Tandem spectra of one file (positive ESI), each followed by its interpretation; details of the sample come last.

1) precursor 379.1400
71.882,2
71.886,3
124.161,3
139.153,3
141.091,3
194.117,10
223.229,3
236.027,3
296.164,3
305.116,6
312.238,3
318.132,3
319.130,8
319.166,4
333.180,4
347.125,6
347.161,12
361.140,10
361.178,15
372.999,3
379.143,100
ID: Best ion formula, uncertain: C19H23O8+. A better scan would help confirm this. Eluted at 4.1 min.

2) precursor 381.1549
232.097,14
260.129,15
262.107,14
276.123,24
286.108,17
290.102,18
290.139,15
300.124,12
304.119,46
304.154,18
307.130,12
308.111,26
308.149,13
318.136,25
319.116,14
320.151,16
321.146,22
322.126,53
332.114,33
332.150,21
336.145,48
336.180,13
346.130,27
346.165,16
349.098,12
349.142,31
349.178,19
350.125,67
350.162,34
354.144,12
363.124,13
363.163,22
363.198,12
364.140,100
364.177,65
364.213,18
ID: Best ion formula, uncertain: C19H25O8+. A better scan would help confirm this. Eluted at 4.0 min.

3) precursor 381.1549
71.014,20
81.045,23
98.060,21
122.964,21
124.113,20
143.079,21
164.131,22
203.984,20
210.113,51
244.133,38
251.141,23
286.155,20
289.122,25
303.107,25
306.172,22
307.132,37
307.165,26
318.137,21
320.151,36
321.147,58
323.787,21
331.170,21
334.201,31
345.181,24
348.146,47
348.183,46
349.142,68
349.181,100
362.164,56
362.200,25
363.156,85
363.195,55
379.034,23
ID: Best ion formula, uncertain: C19H25O8+. A better scan would help confirm this. Eluted at 4.2 min.

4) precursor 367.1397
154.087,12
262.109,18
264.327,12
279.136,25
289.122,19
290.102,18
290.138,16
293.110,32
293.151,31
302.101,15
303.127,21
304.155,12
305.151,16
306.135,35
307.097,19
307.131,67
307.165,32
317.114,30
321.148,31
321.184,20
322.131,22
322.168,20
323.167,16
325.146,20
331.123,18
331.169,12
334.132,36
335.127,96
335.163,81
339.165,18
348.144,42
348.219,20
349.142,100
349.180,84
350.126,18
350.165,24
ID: Likely metal adduct ion. Eluted at 3.9 min.

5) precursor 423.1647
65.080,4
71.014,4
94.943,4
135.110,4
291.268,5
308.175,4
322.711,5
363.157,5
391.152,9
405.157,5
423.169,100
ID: Composition C21H27O9+; not identified further. A better scan would help confirm this. Eluted at 4.2 min.

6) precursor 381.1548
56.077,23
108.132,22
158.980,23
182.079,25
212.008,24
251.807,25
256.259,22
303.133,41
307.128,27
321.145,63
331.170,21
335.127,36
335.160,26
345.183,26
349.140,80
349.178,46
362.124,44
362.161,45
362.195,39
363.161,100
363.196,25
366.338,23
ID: Best ion formula, uncertain: C19H25O8+. A better scan would help confirm this. Eluted at 3.9 min.

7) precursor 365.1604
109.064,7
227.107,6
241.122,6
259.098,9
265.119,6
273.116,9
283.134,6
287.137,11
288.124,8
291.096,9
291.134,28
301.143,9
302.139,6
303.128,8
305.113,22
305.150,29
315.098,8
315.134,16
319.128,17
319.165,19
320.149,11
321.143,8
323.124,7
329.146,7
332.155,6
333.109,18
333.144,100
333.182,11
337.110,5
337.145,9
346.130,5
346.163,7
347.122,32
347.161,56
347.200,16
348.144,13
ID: Likely metal adduct ion. Eluted at 4.0 min.

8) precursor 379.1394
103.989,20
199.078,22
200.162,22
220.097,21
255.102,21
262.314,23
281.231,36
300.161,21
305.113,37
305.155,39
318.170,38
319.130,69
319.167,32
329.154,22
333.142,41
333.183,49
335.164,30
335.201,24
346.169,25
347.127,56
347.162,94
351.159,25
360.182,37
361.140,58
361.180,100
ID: Composition C19H23O8+; not identified further. A better scan would help confirm this. Eluted at 4.0 min.

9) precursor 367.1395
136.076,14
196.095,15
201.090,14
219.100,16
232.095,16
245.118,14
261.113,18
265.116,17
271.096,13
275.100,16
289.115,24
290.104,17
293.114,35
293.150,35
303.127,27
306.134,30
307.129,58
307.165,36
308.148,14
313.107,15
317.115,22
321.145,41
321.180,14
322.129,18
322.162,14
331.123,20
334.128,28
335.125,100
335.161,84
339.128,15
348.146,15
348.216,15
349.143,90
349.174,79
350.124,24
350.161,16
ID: Likely metal adduct ion. Eluted at 4.0 min.

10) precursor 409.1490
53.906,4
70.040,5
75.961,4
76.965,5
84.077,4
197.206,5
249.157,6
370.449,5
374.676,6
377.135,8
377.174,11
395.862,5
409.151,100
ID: Composition C20H25O9+; not identified further. A better scan would help confirm this. Eluted at 4.0 min.

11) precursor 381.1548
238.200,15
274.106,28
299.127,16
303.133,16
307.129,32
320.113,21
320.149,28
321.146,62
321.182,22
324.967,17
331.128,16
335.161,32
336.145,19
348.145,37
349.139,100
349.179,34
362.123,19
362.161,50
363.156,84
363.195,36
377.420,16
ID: Best ion formula, uncertain: C19H25O8+. A better scan would help confirm this. Eluted at 4.3 min.

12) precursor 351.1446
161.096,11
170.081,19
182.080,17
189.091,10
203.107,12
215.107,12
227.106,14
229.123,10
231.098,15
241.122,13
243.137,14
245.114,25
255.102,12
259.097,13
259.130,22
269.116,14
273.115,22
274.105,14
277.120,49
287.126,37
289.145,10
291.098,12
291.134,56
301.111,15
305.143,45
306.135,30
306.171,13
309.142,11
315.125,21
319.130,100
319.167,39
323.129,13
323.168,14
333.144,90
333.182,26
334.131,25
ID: Best ion formula, uncertain: C18H23O7+. A better scan would help confirm this. Eluted at 4.2 min.

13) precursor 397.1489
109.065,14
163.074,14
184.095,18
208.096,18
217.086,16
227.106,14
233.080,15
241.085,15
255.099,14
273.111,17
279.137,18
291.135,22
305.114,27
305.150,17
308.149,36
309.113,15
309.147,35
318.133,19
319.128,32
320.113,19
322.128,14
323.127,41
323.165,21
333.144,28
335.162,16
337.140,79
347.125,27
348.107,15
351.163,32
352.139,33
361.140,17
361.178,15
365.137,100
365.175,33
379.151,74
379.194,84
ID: Likely metal adduct ion. Eluted at 4.2 min.

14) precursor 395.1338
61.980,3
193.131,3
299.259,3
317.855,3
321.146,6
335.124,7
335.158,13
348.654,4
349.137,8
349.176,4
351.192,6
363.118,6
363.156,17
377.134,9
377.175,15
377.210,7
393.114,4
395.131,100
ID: Best ion formula, uncertain: C19H23O9+. A better scan would help confirm this. Eluted at 3.8 min.

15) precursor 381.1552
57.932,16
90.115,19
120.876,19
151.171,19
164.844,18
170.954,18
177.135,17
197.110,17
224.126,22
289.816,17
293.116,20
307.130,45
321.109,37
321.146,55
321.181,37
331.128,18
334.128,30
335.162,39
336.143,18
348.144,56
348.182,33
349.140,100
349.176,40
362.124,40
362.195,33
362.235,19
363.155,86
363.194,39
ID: Best ion formula, uncertain: C19H25O8+. A better scan would help confirm this. Eluted at 4.1 min.

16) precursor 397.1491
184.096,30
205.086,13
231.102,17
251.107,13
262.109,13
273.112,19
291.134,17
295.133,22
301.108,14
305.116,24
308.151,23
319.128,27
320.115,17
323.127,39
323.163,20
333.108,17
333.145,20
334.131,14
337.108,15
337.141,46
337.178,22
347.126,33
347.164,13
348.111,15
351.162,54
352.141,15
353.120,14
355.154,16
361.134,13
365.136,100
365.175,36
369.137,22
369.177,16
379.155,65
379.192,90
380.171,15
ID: Best ion formula, uncertain: C19H25O9+. This spectrum alone may not be enough to confirm it. Eluted at 4.2 min.

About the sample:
Source given for the study: environmental samples
Acquired on: Q Exactive
Material: deep seawater dissolved organic matter
Setting: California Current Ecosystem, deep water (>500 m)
Dataset: Refractory Dissolved Organic Matter Project - Lab
